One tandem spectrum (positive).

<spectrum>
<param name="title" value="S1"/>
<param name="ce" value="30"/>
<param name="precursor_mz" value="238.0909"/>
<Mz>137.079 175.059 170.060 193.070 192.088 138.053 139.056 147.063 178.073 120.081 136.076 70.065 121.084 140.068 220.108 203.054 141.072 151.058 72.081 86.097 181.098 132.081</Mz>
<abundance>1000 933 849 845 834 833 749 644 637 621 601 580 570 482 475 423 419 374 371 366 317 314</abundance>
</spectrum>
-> Tentative composition C11H13N2O4+. What was isolated is the M+1 isotope of that ion.

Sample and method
Sample origin: Bacteroides uniformis
Mass spectrometer: Thermo Orbitrap Exploris 480
Strain: strain E1
Medium: tryptic soy broth
Material: culture supernatant
Sample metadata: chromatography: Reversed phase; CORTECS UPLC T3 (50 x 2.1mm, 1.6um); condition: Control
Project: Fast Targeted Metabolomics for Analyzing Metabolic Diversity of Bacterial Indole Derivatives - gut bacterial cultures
